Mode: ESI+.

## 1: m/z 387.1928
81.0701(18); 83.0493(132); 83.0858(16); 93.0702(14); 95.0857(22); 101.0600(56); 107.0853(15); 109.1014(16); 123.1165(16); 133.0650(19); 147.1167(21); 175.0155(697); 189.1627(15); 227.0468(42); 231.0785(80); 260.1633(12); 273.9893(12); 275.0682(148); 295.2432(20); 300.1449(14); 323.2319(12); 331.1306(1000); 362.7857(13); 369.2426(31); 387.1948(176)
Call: Tentative composition C21H27N2O5+. Retention 10.6 min.

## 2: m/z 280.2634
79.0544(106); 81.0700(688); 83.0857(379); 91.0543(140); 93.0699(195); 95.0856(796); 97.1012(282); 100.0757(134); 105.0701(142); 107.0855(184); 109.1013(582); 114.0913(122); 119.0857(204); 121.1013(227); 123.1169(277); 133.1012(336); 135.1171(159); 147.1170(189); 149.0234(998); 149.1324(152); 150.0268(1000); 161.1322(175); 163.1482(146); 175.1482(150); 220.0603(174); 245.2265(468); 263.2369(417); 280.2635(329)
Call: Ion formula C18H34NO+; adduct and structure open. Likely class: Fatty Acyls. Retention 10.6 min.
Peaks:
- m/z 79.0544 C6H7+
- m/z 81.0700 C6H9+ (C12H25NO lost)
- m/z 83.0857 C6H11+ (C12H23NO lost)
- m/z 91.0543 C7H7+ (C11H27NO lost)
- m/z 93.0699 C7H9+ (C11H25NO lost)
- m/z 95.0856 C7H11+ (C11H23NO lost)
- m/z 97.1012 C7H13+ (C11H21NO lost)
- m/z 100.0757 C5H10NO+ (C13H24 lost)
- m/z 105.0701 C8H9+ (C10H25NO lost)
- m/z 107.0855 C8H11+ (C10H23NO lost)
- m/z 109.1013 C8H13+ (C10H21NO lost)
- m/z 114.0913 C6H12NO+ (C12H22 lost)
- m/z 119.0857 C9H11+ (C9H23NO lost)
- m/z 121.1013 C9H13+ (C9H21NO lost)
- m/z 123.1169 C9H15+ (C9H19NO lost)
- m/z 133.1012 C10H13+ (C8H21NO lost)
- m/z 135.1171 C10H15+ (C8H19NO lost)
- m/z 147.1170 C11H15+ (C7H19NO lost)
- m/z 149.1324 C11H17+ (C7H17NO lost)
- m/z 163.1482 C12H19+ (C6H15NO lost)
- m/z 245.2265 C18H29+ (H2O + NH3 lost)
- m/z 263.2369 C18H31O+ (NH3 lost)
- m/z 280.2635 C18H34NO+ precursor

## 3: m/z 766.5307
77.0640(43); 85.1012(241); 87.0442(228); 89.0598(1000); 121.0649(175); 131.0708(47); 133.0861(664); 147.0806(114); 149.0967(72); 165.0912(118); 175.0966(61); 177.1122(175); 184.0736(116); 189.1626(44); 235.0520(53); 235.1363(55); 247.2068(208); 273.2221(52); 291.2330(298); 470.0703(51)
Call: [M+NH4]+ of C39H72O13; a weak lead is CCCCCCCCCc1ccc(OCCOCCOCCOCCOCCOCCOCCOCCOCCOCCOCCOCCO)cc1 or something close to it. Retention 10.6 min.
Peaks:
- m/z 85.1012 C6H13+
- m/z 87.0442 C4H7O2+
- m/z 89.0598 C4H9O2+
- m/z 121.0649 C8H9O+
- m/z 131.0708 C6H11O3+
- m/z 133.0861 C6H13O3+
- m/z 147.0806 C10H11O+
- m/z 149.0967 C10H13O+
- m/z 165.0912 C10H13O2+
- m/z 175.0966 C8H15O4+
- m/z 177.1122 C8H17O4+
- m/z 184.0736 C9H12O4+•
- m/z 273.2221 C19H29O+
Structure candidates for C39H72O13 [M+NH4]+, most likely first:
- CCCCCCCCCc1ccc(OCCOCCOCCOCCOCCOCCOCCOCCOCCOCCOCCOCCO)cc1: 33%
- CCCCCCC(C)(C)c1ccc(OCCOCCOCCOCCOCCOCCOCCOCCOCCOCCOCCOCCO)cc1: 4%
- something else: 63%

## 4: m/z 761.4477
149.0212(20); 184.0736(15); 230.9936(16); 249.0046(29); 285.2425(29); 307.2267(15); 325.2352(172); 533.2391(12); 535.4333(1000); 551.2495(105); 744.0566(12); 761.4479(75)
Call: Likely the lipid SQDG 28:0 (C37H70O12S, [M+Na]+). Retention 10.6 min.
Peaks:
- m/z 325.2352 C17H34NaO4+
- m/z 535.4333 C31H60NaO5+
- m/z 551.2495 C23H44NaO11S+
- m/z 761.4479 C37H70NaO12S+ precursor

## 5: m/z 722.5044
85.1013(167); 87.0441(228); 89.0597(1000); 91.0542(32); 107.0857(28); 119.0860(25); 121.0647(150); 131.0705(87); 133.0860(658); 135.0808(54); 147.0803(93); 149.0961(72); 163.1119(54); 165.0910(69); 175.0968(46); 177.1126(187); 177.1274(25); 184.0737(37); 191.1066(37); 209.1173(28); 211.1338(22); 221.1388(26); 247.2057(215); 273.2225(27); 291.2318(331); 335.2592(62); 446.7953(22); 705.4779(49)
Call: [M+NH4]+ of C37H68O12; a weak lead is CCCCCCCCCc1ccc(OCCOCCOCCOCCOCCOCCOCCOCCOCCOCCOCCO)cc1 or something close to it. Likely class: Phenol ethers. Retention 10.6 min.
Peaks:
- m/z 85.1013 C6H13+
- m/z 87.0441 C4H7O2+
- m/z 89.0597 C4H9O2+
- m/z 121.0647 C8H9O+
- m/z 131.0705 C6H11O3+
- m/z 133.0860 C6H13O3+
- m/z 135.0808 C9H11O+
- m/z 147.0803 C10H11O+
- m/z 149.0961 C10H13O+
- m/z 163.1119 C11H15O+
- m/z 165.0910 C10H13O2+
- m/z 175.0968 C8H15O4+
- m/z 177.1126 C8H17O4+
- m/z 247.2057 C17H27O+
- m/z 291.2318 C19H31O2+
- m/z 335.2592 C21H35O3+
- m/z 705.4779 C37H69O12+ (NH3 lost)
Structure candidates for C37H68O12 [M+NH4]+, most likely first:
- CCCCCCCCCc1ccc(OCCOCCOCCOCCOCCOCCOCCOCCOCCOCCOCCO)cc1: 37%
- CCCCCCC(C)(C)c1ccc(OCCOCCOCCOCCOCCOCCOCCOCCOCCOCCOCCO)cc1: 11%
- CCC(C)CCC(CC)c1ccc(OCCOCCOCCOCCOCCOCCOCCOCCOCCOCCOCCO)cc1: 6%
- something else: 46%

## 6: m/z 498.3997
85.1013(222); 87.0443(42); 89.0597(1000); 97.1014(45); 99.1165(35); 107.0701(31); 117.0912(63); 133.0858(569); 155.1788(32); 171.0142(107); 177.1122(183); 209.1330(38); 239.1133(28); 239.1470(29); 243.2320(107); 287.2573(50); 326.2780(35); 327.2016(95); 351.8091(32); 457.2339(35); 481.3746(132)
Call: [M+NH4]+ of C25H52O8; a weak lead is CCCCCCCCCCCOCCOCCOCCOCCOCCOCCOCCO or something close to it. Likely class: Organooxygen compounds. Retention 10.7 min.
Peaks:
- m/z 85.1013 C6H13+
- m/z 87.0443 C4H7O2+
- m/z 89.0597 C4H9O2+
- m/z 97.1014 C7H13+
- m/z 117.0912 C6H13O2+
- m/z 133.0858 C6H13O3+
- m/z 171.0142 C3H7O8+
- m/z 177.1122 C8H17O4+
- m/z 243.2320 C15H31O2+
- m/z 327.2016 C14H31O8+ (C11H25N lost)
- m/z 481.3746 C25H53O8+ (NH3 lost)
Structure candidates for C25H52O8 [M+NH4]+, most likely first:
- CCCCCCCCCCCOCCOCCOCCOCCOCCOCCOCCO: 55%
- something else: 45%

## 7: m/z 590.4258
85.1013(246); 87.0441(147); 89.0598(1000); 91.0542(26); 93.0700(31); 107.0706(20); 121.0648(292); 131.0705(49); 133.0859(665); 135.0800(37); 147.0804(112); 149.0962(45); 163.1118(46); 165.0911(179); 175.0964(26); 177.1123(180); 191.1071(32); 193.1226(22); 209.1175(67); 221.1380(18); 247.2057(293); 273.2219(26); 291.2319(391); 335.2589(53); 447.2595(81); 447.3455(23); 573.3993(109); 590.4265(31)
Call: [M+NH4]+ of C31H56O9; a weak lead is CCCCCCCCCc1ccc(OCCOCCOCCOCCOCCOCCOCCOCCO)cc1 or something close to it. Likely class: Phenol ethers. Retention 10.7 min.
Peaks:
- m/z 85.1013 C6H13+
- m/z 87.0441 C4H7O2+
- m/z 121.0648 C8H9O+
- m/z 131.0705 C6H11O3+
- m/z 147.0804 C10H11O+
- m/z 149.0962 C10H13O+
- m/z 163.1118 C11H15O+
- m/z 165.0911 C10H13O2+
- m/z 209.1175 C12H17O3+
- m/z 247.2057 C17H27O+
- m/z 291.2319 C19H31O2+
- m/z 447.2595 C22H39O9+ (C9H21N lost)
- m/z 573.3993 C31H57O9+ (NH3 lost)
- m/z 590.4265 C31H60NO9+ precursor
Structure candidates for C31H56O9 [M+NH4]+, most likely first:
- CCCCCCCCCc1ccc(OCCOCCOCCOCCOCCOCCOCCOCCO)cc1: 30%
- CCCCCCC(C)(C)c1ccc(OCCOCCOCCOCCOCCOCCOCCOCCO)cc1: 20%
- something else: 50%

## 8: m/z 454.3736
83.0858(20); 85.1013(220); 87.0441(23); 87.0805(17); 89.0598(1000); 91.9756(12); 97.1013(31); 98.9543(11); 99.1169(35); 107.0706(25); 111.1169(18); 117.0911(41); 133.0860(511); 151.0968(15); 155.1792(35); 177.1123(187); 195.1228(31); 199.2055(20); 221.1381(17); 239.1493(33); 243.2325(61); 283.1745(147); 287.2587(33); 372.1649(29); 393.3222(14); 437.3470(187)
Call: [M+NH4]+ of C23H48O7; a weak lead is CCCCCCCCCCCOCCOCCOCCOCCOCCOCCO or something close to it. Likely class: Organooxygen compounds. Retention 10.7 min.
Peaks:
- m/z 85.1013 C6H13+
- m/z 89.0598 C4H9O2+
- m/z 117.0911 C6H13O2+
- m/z 133.0860 C6H13O3+
- m/z 177.1123 C8H17O4+
- m/z 243.2325 C15H31O2+
- m/z 283.1745 C12H27O7+ (C11H25N lost)
- m/z 437.3470 C23H49O7+ (NH3 lost)
Structure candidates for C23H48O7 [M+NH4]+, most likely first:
- CCCCCCCCCCCOCCOCCOCCOCCOCCOCCO: 66%
- something else: 34%

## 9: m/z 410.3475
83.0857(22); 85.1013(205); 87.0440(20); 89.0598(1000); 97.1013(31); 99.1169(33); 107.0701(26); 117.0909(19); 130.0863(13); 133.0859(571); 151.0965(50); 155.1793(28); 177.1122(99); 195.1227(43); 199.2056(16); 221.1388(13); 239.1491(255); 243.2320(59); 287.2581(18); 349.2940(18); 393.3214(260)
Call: [M+NH4]+ of C21H44O6; a weak lead is 2-[2-[2-[2-(2-undecoxyethoxy)ethoxy]ethoxy]ethoxy]ethanol, CCCCCCCCCCCOCCOCCOCCOCCOCCO or something close to it. Likely class: Organooxygen compounds. Retention 10.7 min.
Peaks:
- m/z 85.1013 C6H13+
- m/z 151.0965 C6H15O4+
- m/z 195.1227 C8H19O5+
- m/z 239.1491 C10H23O6+ (C11H25N lost)
- m/z 393.3214 C21H45O6+ (NH3 lost)
Structure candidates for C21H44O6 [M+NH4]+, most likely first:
- 2-[2-[2-[2-(2-undecoxyethoxy)ethoxy]ethoxy]ethoxy]ethanol, CCCCCCCCCCCOCCOCCOCCOCCOCCO: 66%
- CC(C)CCCCCCCCOCCOCCOCCOCCOCCO: 5%
- something else: 29%

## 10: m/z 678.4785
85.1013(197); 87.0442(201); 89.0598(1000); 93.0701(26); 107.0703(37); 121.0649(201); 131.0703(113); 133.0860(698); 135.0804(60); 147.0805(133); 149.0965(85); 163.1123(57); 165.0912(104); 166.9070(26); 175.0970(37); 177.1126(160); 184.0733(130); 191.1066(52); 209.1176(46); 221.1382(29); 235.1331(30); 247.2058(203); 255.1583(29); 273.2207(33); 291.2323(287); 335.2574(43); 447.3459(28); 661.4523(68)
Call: [M+NH4]+ of C35H64O11; a weak lead is CCCCCCCCCc1ccc(OCCOCCOCCOCCOCCOCCOCCOCCOCCOCCO)cc1 or something close to it. Likely class: Phenol ethers. Retention 10.7 min.
Peaks:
- m/z 85.1013 C6H13+
- m/z 87.0442 C4H7O2+
- m/z 89.0598 C4H9O2+
- m/z 121.0649 C8H9O+
- m/z 131.0703 C6H11O3+
- m/z 133.0860 C6H13O3+
- m/z 135.0804 C9H11O+
- m/z 147.0805 C10H11O+
- m/z 149.0965 C10H13O+
- m/z 163.1123 C11H15O+
- m/z 165.0912 C10H13O2+
- m/z 177.1126 C8H17O4+
- m/z 184.0733 C9H12O4+•
- m/z 191.1066 C12H15O2+
- m/z 209.1176 C12H17O3+
- m/z 247.2058 C17H27O+
- m/z 291.2323 C19H31O2+
- m/z 335.2574 C21H35O3+
- m/z 661.4523 C35H65O11+ (NH3 lost)
Structure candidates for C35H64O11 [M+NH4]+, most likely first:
- CCCCCCCCCc1ccc(OCCOCCOCCOCCOCCOCCOCCOCCOCCOCCO)cc1: 18%
- CCCCCCC(C)(C)c1ccc(OCCOCCOCCOCCOCCOCCOCCOCCOCCOCCO)cc1: 14%
- CC(C)CC(C)CC(C)c1ccc(OCCOCCOCCOCCOCCOCCOCCOCCOCCOCCO)cc1: 6%
- something else: 62%

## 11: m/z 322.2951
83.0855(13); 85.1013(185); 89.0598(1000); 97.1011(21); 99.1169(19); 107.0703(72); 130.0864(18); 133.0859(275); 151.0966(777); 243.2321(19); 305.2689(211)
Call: [M+NH4]+ of C17H36O4; a weak lead is 2-[2-(2-undecoxyethoxy)ethoxy]ethanol, CCCCCCCCCCCOCCOCCOCCO or something close to it. Likely class: Organooxygen compounds. Retention 10.7 min.
Peaks:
- m/z 85.1013 C6H13+
- m/z 107.0703 C4H11O3+
- m/z 151.0966 C6H15O4+ (C11H25N lost)
- m/z 305.2689 C17H37O4+ (NH3 lost)
Structure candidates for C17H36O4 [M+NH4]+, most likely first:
- 2-[2-(2-undecoxyethoxy)ethoxy]ethanol, CCCCCCCCCCCOCCOCCOCCO: 69%
- 2-[2-[2-(9-methyldecoxy)ethoxy]ethoxy]ethanol, CC(C)CCCCCCCCOCCOCCOCCO: 7%
- something else: 24%

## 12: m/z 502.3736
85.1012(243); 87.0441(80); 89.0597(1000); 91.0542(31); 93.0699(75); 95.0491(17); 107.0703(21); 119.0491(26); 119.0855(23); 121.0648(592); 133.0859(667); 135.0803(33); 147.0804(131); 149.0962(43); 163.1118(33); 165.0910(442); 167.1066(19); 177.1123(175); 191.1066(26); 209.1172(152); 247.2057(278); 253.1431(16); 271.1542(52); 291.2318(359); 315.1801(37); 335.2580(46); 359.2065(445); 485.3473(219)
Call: [M+NH4]+ of C27H48O7; a weak lead is CCCCCCCCCc1ccc(OCCOCCOCCOCCOCCOCCO)cc1 or something close to it. Retention 10.7 min.
Peaks:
- m/z 85.1012 C6H13+
- m/z 87.0441 C4H7O2+
- m/z 93.0699 C7H9+
- m/z 121.0648 C8H9O+
- m/z 147.0804 C10H11O+
- m/z 149.0962 C10H13O+
- m/z 165.0910 C10H13O2+
- m/z 209.1172 C12H17O3+
- m/z 247.2057 C17H27O+
- m/z 271.1542 C14H23O5+
- m/z 359.2065 C18H31O7+ (C9H21N lost)
- m/z 485.3473 C27H49O7+ (NH3 lost)
Structure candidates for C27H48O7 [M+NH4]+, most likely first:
- CCCCCCC(C)(C)c1ccc(OCCOCCOCCOCCOCCOCCO)cc1: 21%
- CCCCCCCCCc1ccc(OCCOCCOCCOCCOCCOCCO)cc1: 14%
- something else: 65%

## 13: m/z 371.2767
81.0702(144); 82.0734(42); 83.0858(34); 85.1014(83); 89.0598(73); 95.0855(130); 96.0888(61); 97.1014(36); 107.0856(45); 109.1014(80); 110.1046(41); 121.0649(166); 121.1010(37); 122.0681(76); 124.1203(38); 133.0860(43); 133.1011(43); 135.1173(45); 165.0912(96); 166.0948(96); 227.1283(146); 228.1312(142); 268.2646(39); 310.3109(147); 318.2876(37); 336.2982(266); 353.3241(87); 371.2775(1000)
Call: Ion formula C19H40NaO5+; adduct and structure open. Another ion of the same compound would help confirm this. Retention 10.7 min.

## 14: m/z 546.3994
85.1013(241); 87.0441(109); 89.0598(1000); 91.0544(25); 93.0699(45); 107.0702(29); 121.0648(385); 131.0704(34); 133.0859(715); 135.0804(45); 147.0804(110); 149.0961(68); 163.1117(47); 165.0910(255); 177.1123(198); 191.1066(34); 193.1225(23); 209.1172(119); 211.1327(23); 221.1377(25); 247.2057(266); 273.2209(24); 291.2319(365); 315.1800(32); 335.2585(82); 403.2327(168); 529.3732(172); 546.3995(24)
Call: [M+NH4]+ of C29H52O8; a weak lead is CCCCCCCCCc1ccc(OCCOCCOCCOCCOCCOCCOCCO)cc1 or something close to it. Likely class: Benzene and substituted derivatives. Retention 10.7 min.
Peaks:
- m/z 85.1013 C6H13+
- m/z 87.0441 C4H7O2+
- m/z 93.0699 C7H9+
- m/z 121.0648 C8H9O+
- m/z 135.0804 C9H11O+
- m/z 147.0804 C10H11O+
- m/z 149.0961 C10H13O+
- m/z 163.1117 C11H15O+
- m/z 165.0910 C10H13O2+
- m/z 209.1172 C12H17O3+
- m/z 247.2057 C17H27O+
- m/z 291.2319 C19H31O2+
- m/z 403.2327 C20H35O8+ (C9H21N lost)
- m/z 529.3732 C29H53O8+ (NH3 lost)
- m/z 546.3995 C29H56NO8+ precursor
Structure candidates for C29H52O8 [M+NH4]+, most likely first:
- CCCCCCCCCc1ccc(OCCOCCOCCOCCOCCOCCOCCO)cc1: 22%
- CCCCCCC(C)(C)c1ccc(OCCOCCOCCOCCOCCOCCOCCO)cc1: 18%
- something else: 60%

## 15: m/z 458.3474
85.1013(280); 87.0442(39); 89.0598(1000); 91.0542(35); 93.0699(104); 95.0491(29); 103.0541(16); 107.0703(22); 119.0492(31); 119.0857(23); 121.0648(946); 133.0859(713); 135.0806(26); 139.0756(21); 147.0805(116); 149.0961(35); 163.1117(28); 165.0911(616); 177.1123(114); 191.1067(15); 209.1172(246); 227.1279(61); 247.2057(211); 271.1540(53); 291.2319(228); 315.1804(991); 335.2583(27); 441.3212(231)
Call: [M+NH4]+ of C25H44O6; a weak lead is CCCCCCCCCc1ccc(OCCOCCOCCOCCOCCO)cc1 or something close to it. Likely class: Benzene and substituted derivatives. Retention 10.7 min.
Peaks:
- m/z 85.1013 C6H13+
- m/z 93.0699 C7H9+
- m/z 121.0648 C8H9O+
- m/z 147.0805 C10H11O+
- m/z 165.0911 C10H13O2+
- m/z 209.1172 C12H17O3+
- m/z 227.1279 C12H19O4+
- m/z 247.2057 C17H27O+
- m/z 271.1540 C14H23O5+ (C11H25NO lost)
- m/z 315.1804 C16H27O6+ (C9H21N lost)
- m/z 441.3212 C25H45O6+ (NH3 lost)
Structure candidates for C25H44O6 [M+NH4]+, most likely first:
- CCCCCCC(C)(C)c1ccc(OCCOCCOCCOCCOCCO)cc1: 28%
- CCCCCCCCCc1ccc(OCCOCCOCCOCCOCCO)cc1: 14%
- something else: 58%

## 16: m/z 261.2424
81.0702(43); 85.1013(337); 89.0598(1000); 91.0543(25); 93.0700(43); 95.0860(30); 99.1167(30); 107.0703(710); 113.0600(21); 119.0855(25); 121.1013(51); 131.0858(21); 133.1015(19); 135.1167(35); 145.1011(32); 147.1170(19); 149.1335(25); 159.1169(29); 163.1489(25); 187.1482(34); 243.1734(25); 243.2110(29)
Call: [M+H]+ of C15H32O3; probably 2-(2-undecoxyethoxy)ethanol, CCCCCCCCCCCOCCOCCO or a near isomer. Likely class: Organooxygen compounds. Retention 10.7 min.
Peaks:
- m/z 81.0702 C6H9+ (C9H24O3 lost)
- m/z 85.1013 C6H13+ (C9H20O3 lost)
- m/z 93.0700 C7H9+ (C8H24O3 lost)
- m/z 107.0703 C4H11O3+ (C11H22 lost)
- m/z 121.1013 C9H13+ (C6H20O3 lost)
Structure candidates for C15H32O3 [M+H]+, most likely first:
- 2-(2-undecoxyethoxy)ethanol, CCCCCCCCCCCOCCOCCO: 70%
- something else: 30%

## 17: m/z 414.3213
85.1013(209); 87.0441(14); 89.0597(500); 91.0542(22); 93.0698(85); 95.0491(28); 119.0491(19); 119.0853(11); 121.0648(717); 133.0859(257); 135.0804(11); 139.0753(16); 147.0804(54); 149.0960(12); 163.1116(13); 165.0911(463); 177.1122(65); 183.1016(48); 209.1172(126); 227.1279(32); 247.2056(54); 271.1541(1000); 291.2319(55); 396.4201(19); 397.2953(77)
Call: C23H44NO5+; most likely C23H40O5 as [M+NH4]+. No structure assigned. Retention 10.7 min.
Peaks:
- m/z 85.1013 C6H13+
- m/z 93.0698 C7H9+
- m/z 121.0648 C8H9O+
- m/z 147.0804 C10H11O+
- m/z 165.0911 C10H13O2+
- m/z 183.1016 C10H15O3+
- m/z 209.1172 C12H17O3+
- m/z 271.1541 C14H23O5+ (C9H21N lost)
- m/z 397.2953 C23H41O5+ (NH3 lost)
Structure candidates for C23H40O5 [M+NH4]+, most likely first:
- CCCCCCC(C)(C)c1ccc(OCCOCCOCCOCCO)cc1: 30%
- something else: 70%

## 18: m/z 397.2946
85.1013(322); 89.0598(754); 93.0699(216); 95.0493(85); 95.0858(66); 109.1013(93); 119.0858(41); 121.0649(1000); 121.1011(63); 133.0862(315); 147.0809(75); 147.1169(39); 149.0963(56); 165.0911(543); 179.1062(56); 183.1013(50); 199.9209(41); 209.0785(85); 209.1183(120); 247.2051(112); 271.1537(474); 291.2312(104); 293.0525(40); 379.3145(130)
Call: [M+H]+ of C23H40O5; a weak lead is nonoxynol 4, CCCCCCCCCc1ccc(OCCOCCOCCOCCO)cc1 or something close to it. Retention 10.8 min.
Peaks:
- m/z 85.1013 C6H13+
- m/z 93.0699 C7H9+
- m/z 95.0493 C6H7O+
- m/z 95.0858 C7H11+
- m/z 109.1013 C8H13+
- m/z 119.0858 C9H11+
- m/z 121.0649 C8H9O+
- m/z 121.1011 C9H13+
- m/z 147.0809 C10H11O+
- m/z 149.0963 C10H13O+
- m/z 165.0911 C10H13O2+
- m/z 179.1062 C11H15O2+
- m/z 183.1013 C10H15O3+
- m/z 247.2051 C17H27O+ (C6H14O4 lost)
- m/z 271.1537 C14H23O5+ (C9H18 lost)
- m/z 291.2312 C19H31O2+ (C4H10O3 lost)
Structure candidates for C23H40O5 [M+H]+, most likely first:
- CCCCCCC(C)(C)c1ccc(OCCOCCOCCOCCO)cc1: 25%
- nonoxynol 4, CCCCCCCCCc1ccc(OCCOCCOCCOCCO)cc1: 19%
- something else: 56%

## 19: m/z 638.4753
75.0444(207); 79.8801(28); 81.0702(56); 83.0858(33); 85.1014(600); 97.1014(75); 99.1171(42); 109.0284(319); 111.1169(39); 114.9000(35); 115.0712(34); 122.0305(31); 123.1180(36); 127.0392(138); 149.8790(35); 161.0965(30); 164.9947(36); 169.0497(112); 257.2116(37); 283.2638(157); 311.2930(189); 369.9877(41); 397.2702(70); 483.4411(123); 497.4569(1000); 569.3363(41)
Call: Likely the lipid PA 30:0 (C33H65O8P, [M+NH4]+). Retention 10.8 min.
Peaks:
- m/z 75.0444 C3H7O2+
- m/z 81.0702 C6H9+
- m/z 85.1014 C6H13+
- m/z 97.1014 C7H13+
- m/z 99.1171 C7H15+
- m/z 109.0284 C6H5O2+
- m/z 127.0392 C6H7O3+
- m/z 169.0497 C8H9O4+
- m/z 283.2638 C18H35O2+
- m/z 483.4411 C30H59O4+ (C3H10NO4P lost)
- m/z 497.4569 C31H61O4+ (C2H8NO4P lost)

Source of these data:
Source given for the study: environmental samples
Mass spectrometer: Q Exactive
Method: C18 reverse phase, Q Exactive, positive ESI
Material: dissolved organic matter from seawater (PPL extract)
Extract: solid phase extraction (PPL), methanol
Title: Lab ETNP 2017 and 2018
Repository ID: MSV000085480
